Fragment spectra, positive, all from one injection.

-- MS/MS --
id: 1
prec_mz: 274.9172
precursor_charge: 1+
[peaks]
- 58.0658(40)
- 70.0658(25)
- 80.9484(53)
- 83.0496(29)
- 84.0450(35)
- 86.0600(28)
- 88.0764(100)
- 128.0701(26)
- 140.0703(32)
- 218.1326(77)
Low-mass fragments fit 70.0658 C4H8N+, 58.0658 C3H8N+. No confident formula. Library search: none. Eluted at 49 s.

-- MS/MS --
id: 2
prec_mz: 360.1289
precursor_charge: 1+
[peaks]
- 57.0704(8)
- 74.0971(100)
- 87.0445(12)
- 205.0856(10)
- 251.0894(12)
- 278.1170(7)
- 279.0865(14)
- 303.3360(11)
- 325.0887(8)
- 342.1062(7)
Ion formula probably C15H22NO9+. Estimated probability 0.80. Eluted at 131 s.
Peak assignments: 57.0704 C4H9+; 87.0445 C4H7O2+; 279.0865 C14H15O6+ (loss of CH7NO3)

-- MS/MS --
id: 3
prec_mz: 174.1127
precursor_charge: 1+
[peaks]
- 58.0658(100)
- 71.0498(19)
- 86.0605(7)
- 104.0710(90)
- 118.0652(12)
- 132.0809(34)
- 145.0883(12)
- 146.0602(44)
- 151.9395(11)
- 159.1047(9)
Ion formula probably C8H16NO3+. Another ion of the same compound would help confirm this. Estimated probability 0.88. Eluted at 141 s.
Peak assignments: 58.0658 C3H8N+; 71.0498 C4H7O+; 86.0605 C4H8NO+ (loss of C4H8O2); 104.0710 C4H10NO2+ (loss of C4H6O)

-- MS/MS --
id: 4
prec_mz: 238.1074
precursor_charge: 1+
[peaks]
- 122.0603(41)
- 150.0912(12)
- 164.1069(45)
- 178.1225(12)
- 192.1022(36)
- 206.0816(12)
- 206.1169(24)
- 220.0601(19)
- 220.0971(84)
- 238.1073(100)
C12H16NO4+; most likely C12H15NO4 as [M+H]+. No structure assigned. Estimated probability 0.72. Eluted at 154 s.
Peak assignments: 122.0603 C7H8NO+; 150.0912 C9H12NO+ (loss of C3H4O3); 164.1069 C10H14NO+ (loss of C2H2O3); 192.1022 C11H14NO2+ (loss of CH2O2); 206.0816 C11H12NO3+ (loss of CH4O); 220.0971 C12H14NO3+ (loss of H2O); 238.1073 C12H16NO4+ precursor

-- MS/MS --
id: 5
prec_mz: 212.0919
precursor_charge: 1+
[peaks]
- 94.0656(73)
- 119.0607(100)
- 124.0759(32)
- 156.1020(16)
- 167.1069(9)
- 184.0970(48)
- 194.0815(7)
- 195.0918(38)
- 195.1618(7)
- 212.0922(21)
Ion formula probably C10H14NO4+. Estimated probability 0.84. Eluted at 158 s.
Peak assignments: 94.0656 C6H8N+; 124.0759 C7H10NO+ (loss of C3H4O3); 156.1020 C8H14NO2+ (loss of C2O2); 184.0970 C9H14NO3+ (loss of CO); 194.0815 C10H12NO3+ (loss of H2O); 212.0922 C10H14NO4+ precursor

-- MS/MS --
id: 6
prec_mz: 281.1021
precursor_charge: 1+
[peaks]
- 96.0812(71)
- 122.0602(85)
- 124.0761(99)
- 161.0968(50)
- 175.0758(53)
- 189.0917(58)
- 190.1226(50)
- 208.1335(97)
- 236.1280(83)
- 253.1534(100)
Low-mass fragments fit 124.0761 C7H10NO+, 122.0602 C7H8NO+, 96.0812 C6H10N+. No confident formula. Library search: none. Eluted at 183 s.

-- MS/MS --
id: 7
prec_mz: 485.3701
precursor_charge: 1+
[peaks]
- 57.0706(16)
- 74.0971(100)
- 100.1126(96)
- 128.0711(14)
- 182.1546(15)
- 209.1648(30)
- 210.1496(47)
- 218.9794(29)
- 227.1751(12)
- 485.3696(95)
C25H49N4O5+; most likely C25H48N4O5 as [M+H]+. No structure assigned. This scan alone may not settle the call. Estimated probability 0.88. Eluted at 211 s.
Peak assignments: 57.0706 C4H9+; 74.0971 C4H12N+; 100.1126 C6H14N+; 128.0711 C6H10NO2+; 182.1546 C11H20NO+; 209.1648 C12H21N2O+; 210.1496 C12H20NO2+; 485.3696 C25H49N4O5+ precursor

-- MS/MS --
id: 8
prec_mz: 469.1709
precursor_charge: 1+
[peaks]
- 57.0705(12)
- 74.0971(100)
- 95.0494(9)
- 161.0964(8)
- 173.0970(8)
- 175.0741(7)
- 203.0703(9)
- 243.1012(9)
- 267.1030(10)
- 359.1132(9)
Low-mass fragments fit 95.0494 C6H7O+, 74.0971 C4H12N+, 57.0705 C4H9+. No confident formula. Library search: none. Eluted at 213 s.

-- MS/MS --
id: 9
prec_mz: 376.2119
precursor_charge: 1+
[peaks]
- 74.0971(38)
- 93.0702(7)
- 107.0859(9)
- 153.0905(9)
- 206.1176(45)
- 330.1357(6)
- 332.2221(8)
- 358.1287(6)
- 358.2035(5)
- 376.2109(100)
Precursor loses H2O to 358.2035, CO2 to 332.2221. Low-mass fragments fit 107.0859 C8H11+, 93.0702 C7H9+, 74.0971 C4H12N+. No confident formula. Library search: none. Eluted at 249 s.

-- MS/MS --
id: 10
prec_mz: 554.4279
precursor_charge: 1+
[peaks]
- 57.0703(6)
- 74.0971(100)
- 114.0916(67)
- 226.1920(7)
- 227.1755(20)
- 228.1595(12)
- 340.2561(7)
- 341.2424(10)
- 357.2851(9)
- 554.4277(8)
C29H56N5O5+; most likely C29H55N5O5 as [M+H]+. No structure assigned. This scan alone may not settle the call. Estimated probability 0.91. Eluted at 300 s.
Peak assignments: 57.0703 C4H9+; 74.0971 C4H12N+; 114.0916 C6H12NO+; 226.1920 C12H24N3O+; 227.1755 C12H23N2O2+; 228.1595 C12H22NO3+; 340.2561 C13H34N5O5+; 341.2424 C16H31N5O3+•; 554.4277 C29H56N5O5+ precursor

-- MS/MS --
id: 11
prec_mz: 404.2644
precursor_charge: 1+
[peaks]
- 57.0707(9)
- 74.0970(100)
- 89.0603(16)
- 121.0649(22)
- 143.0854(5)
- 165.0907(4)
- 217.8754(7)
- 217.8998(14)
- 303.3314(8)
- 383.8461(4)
Ion formula probably C20H38NO7+. Estimated probability 0.85. Eluted at 351 s.
Peak assignments: 57.0707 C4H9+; 89.0603 C4H9O2+; 121.0649 C8H9O+; 143.0854 C11H11+; 165.0907 C10H13O2+

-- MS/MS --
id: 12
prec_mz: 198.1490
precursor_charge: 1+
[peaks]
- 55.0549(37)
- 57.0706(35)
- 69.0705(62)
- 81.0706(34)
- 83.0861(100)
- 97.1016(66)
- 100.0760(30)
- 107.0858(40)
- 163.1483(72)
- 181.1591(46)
Ion formula probably C11H20NO2+. Estimated probability 0.78. Eluted at 405 s.
Peak assignments: 55.0549 C4H7+; 57.0706 C4H9+; 69.0705 C5H9+; 81.0706 C6H9+; 83.0861 C6H11+; 97.1016 C7H13+; 100.0760 C5H10NO+ (loss of C6H10O); 107.0858 C8H11+ (loss of C3H9NO2)

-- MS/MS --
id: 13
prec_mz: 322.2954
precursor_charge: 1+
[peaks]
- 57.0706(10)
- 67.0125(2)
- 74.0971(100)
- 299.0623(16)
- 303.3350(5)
Low-mass fragments fit 74.0971 C4H12N+, 57.0706 C4H9+. No confident formula. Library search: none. Eluted at 431 s.

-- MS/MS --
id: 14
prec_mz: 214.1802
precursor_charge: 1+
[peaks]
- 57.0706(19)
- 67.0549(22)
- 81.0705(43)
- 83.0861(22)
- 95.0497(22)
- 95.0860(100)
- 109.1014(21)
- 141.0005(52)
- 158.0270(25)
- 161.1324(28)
C12H24NO2+; most likely C12H20O2 as [M+NH4]+. No structure assigned. Estimated probability 0.88. Eluted at 471 s.
Peak assignments: 57.0706 C4H9+; 67.0549 C5H7+; 81.0705 C6H9+; 83.0861 C6H11+; 95.0497 C6H7O+; 95.0860 C7H11+; 109.1014 C8H13+; 161.1324 C12H17+ (loss of 2 H2O + NH3)

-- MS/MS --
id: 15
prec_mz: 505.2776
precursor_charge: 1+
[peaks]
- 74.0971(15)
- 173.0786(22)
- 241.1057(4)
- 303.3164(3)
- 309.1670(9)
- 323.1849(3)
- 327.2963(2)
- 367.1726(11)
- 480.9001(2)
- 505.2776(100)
Ion formula probably C26H42NaO8+. Eluted at 493 s.

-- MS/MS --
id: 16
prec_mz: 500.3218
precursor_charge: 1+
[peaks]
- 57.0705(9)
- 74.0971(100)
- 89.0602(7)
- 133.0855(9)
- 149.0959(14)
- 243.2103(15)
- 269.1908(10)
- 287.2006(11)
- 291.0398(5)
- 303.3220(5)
Low-mass fragments fit 89.0602 C4H9O2+, 74.0971 C4H12N+, 57.0705 C4H9+. No confident formula. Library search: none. Eluted at 494 s.

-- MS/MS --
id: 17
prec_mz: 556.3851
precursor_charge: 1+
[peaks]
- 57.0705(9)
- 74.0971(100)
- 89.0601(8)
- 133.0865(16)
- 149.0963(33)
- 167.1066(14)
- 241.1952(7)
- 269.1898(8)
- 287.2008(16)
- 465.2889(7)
Low-mass fragments fit 149.0963 C10H13O+, 133.0865 C6H13O3+, 89.0601 C4H9O2+, 74.0971 C4H12N+, 57.0705 C4H9+. No confident formula. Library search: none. Eluted at 516 s.

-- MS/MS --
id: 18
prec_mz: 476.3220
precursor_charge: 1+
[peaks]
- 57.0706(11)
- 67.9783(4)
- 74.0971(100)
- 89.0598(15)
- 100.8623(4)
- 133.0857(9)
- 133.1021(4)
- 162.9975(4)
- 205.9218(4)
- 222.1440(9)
Candidate ion formulas, none certain: C24H46NO8+ (58% of fragment height). Under C24H46NO8+: fragments: 133.1021 C10H13+, 133.0857 C6H13O3+, 89.0598 C4H9O2+, 57.0706 C4H9+. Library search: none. Eluted at 520 s.

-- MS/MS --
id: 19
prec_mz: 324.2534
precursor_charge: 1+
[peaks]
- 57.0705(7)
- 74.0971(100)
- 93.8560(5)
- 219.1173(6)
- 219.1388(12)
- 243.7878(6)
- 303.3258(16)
Candidate ion formulas, none certain: C19H34NO3+ (46% of fragment height). Top candidate: [M+H]+ of C19H33NO3. Under C19H34NO3+: peaks explained: 74.0971 C4H12N+, 57.0705 C4H9+. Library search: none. Eluted at 543 s.

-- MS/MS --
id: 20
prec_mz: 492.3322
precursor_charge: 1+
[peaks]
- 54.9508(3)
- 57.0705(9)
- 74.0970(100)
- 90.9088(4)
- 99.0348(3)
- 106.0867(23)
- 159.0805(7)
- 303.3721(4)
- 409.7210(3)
Ion formula probably C28H46NO6+. Estimated probability 0.68. Eluted at 544 s.
Peak assignments: 57.0705 C4H9+; 74.0970 C4H12N+; 106.0867 C4H12NO2+; 159.0805 C11H11O+

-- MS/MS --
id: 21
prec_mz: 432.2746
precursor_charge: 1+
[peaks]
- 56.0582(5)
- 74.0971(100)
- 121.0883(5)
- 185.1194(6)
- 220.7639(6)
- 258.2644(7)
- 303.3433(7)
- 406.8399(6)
Ion formula probably C25H38NO5+. Estimated probability 0.51. Eluted at 570 s.
Peak assignments: 74.0971 C4H12N+

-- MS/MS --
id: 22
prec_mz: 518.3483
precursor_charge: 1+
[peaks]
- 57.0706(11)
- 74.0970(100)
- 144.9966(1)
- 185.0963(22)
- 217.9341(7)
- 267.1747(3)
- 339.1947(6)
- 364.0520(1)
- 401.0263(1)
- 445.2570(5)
Candidate ion formulas, none certain: C30H48NO6+ (65% of fragment height). Under C30H48NO6+: fragment formulas: 185.0963 C13H13O+, 74.0970 C4H12N+, 57.0706 C4H9+. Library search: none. Eluted at 578 s.

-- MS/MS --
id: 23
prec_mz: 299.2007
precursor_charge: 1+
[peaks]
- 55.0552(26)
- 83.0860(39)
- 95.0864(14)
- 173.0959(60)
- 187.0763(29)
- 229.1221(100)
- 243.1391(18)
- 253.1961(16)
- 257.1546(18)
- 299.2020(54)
Composition C20H27O2+; not identified further. Estimated probability 1.00. Eluted at 585 s.
Peak assignments: 55.0552 C4H7+; 83.0860 C6H11+; 95.0864 C7H11+; 173.0959 C12H13O+; 187.0763 C12H11O2+; 243.1391 C16H19O2+ (loss of C4H8); 253.1961 C19H25+ (loss of CH2O2); 257.1546 C17H21O2+ (loss of C3H6); 299.2020 C20H27O2+ precursor

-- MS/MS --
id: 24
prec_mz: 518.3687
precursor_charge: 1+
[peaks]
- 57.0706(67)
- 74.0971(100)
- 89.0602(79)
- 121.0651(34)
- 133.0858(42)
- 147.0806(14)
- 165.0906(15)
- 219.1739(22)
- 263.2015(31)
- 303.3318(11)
Ion formula probably C27H52NO8+. The call may need more than this one scan. Estimated probability 0.67. Eluted at 591 s.
Peak assignments: 57.0706 C4H9+; 121.0651 C8H9O+; 147.0806 C10H11O+; 165.0906 C10H13O2+; 263.2015 C17H27O2+

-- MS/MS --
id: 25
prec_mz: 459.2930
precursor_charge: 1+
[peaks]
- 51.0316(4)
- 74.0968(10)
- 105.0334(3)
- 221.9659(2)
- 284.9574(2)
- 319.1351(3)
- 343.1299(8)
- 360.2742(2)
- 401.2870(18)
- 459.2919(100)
Ion formula probably C22H44NaO8+. Eluted at 596 s.

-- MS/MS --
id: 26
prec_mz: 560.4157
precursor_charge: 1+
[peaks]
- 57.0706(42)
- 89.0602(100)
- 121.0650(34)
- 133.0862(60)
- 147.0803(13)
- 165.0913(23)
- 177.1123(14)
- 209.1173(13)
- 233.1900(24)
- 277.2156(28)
Tentatively CCOCCOCCOCCOCCOCCOCCOCCOc1ccc(C(C)(C)CC(C)(C)C)cc1 (C30H54O8, [M+NH4]+). Class: Benzene and substituted derivatives. Estimated probability 0.56. Eluted at 601 s.
Peak assignments: 57.0706 C4H9+; 121.0650 C8H9O+; 147.0803 C10H11O+; 165.0913 C10H13O2+; 209.1173 C12H17O3+; 233.1900 C16H25O+
Ranked candidates for C30H54O8 [M+NH4]+: CCOCCOCCOCCOCCOCCOCCOCCOc1ccc(C(C)(C)CC(C)(C)C)cc1 56%; not listed 44%

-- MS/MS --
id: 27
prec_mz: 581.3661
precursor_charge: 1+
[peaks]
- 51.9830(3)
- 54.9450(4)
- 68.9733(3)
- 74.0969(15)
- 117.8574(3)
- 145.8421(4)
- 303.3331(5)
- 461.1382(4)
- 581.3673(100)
Ion formula probably C30H54NaO9+. Another ion of the same compound would help confirm this. Eluted at 606 s.

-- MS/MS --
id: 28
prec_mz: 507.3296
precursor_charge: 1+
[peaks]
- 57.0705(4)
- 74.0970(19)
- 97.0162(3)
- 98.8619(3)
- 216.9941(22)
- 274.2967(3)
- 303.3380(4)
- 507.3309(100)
Composition C27H48NaO7+; not identified further. Another ion of the same compound would help confirm this. Eluted at 621 s.

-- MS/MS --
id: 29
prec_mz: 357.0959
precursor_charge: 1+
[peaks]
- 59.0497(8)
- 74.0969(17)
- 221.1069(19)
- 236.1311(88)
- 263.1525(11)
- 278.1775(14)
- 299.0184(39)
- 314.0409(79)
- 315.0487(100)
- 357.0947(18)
Ion formula probably C19H22BrN2+. Eluted at 637 s.

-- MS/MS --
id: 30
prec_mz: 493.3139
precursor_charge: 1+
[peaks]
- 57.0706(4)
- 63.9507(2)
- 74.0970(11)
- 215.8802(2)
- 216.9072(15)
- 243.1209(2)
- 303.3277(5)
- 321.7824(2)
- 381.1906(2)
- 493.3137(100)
Low-mass fragments fit 74.0970 C4H12N+, 57.0706 C4H9+. No confident formula. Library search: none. Eluted at 648 s.

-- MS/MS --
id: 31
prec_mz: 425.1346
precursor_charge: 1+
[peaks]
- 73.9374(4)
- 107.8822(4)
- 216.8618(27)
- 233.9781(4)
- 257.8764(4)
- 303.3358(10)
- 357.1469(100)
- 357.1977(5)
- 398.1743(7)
Candidate ion formulas, none certain: C22H21N2O7+ (32% of fragment height). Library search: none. Eluted at 759 s.

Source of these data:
Source given for the study: environmental samples
Acquired on: Q Exactive HF
Preparation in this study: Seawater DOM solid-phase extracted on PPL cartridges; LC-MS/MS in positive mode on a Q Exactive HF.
Setting: incubation experiment E2
Method: LC-MS/MS positive mode, Q Exactive HF
Extract: PPL solid-phase extraction
Material: seawater dissolved organic matter
Data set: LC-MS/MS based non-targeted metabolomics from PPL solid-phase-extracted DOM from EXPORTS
